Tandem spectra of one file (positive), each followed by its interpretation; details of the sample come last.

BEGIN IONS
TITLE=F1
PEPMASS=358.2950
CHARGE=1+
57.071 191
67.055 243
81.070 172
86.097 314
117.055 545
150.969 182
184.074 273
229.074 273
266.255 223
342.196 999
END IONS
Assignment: Tentative composition C20H40NO4+. This scan alone may not settle the call. It comes off at 500 s.

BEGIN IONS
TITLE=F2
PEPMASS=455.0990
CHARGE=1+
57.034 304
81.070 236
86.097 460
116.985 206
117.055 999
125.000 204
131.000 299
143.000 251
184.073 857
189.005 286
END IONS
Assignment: Fragments with one fitting formula: 117.055 C5H9O3+, 86.097 C5H12N+, 81.070 C6H9+, 57.034 C3H5O+. It comes off at 499 s.

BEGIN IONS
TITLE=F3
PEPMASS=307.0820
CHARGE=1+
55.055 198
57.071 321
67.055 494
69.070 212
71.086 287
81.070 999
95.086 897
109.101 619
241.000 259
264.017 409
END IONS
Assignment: Fragments with one fitting formula: 109.101 C8H13+, 95.086 C7H11+, 81.070 C6H9+, 71.086 C5H11+, 69.070 C5H9+, 67.055 C5H7+, 57.071 C4H9+, 55.055 C4H7+. It comes off at 499 s.

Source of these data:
Organism or sample type: Papio
Mass spectrometer: Q Exactive
Preparation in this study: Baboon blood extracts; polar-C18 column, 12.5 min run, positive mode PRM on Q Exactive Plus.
Material: blood
Method: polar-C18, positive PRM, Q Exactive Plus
Title: Massive UTEP BB Pos PRM 04192019
